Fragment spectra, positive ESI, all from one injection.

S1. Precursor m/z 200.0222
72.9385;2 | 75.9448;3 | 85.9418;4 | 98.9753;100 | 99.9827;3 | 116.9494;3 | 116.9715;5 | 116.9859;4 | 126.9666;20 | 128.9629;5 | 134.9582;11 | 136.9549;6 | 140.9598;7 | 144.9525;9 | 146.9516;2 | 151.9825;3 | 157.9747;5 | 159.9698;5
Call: Reads as inorganic or metal-containing ion. Eluted at 853 s.

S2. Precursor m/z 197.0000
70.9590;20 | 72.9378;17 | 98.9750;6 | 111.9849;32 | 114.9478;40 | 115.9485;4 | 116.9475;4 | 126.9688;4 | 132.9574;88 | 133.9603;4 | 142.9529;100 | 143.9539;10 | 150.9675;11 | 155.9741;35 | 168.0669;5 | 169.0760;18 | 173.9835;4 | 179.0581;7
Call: Reads as inorganic or metal-containing ion. Eluted at 895 s.

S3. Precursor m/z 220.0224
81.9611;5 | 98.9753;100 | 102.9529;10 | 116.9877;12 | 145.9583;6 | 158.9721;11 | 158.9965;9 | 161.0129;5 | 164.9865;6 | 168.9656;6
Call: Reads as inorganic or metal-containing ion. A better scan would help confirm this. Eluted at 903 s.

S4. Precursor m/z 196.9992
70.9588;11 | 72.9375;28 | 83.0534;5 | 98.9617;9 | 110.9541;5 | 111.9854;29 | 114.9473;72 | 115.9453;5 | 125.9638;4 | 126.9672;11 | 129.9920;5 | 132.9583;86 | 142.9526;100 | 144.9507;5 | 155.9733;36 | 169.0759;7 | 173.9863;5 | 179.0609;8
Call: Reads as inorganic or metal-containing ion. Eluted at 917 s.

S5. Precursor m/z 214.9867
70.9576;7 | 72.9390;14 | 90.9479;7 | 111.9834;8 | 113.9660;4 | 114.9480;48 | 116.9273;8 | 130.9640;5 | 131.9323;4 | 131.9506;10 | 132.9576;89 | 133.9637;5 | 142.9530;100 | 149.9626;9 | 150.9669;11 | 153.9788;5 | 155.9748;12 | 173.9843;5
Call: Reads as inorganic or metal-containing ion. Eluted at 922 s.

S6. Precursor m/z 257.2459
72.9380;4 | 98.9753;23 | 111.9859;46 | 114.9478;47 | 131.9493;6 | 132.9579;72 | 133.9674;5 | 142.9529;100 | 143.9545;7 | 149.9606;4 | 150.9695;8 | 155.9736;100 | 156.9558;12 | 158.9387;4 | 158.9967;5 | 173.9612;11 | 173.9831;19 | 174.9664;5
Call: Reads as inorganic or metal-containing ion. Eluted at 937 s.

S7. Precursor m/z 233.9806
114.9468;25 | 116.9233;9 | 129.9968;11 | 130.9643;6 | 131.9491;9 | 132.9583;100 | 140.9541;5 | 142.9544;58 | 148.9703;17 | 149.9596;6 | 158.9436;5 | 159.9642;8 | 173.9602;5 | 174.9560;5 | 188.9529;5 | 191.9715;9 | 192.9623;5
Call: Reads as inorganic or metal-containing ion. Eluted at 943 s.

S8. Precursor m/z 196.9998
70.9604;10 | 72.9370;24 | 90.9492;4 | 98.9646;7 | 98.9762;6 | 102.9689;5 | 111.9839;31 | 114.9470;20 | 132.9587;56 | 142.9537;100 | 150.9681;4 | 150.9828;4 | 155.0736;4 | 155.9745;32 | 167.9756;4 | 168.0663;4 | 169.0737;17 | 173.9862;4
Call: Reads as inorganic or metal-containing ion. Eluted at 950 s.

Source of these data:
Acquired on: impact
Time: 72 h
Medium: LB
Setting: static 24-well plate, 37 C
Run type: medium control
Dataset: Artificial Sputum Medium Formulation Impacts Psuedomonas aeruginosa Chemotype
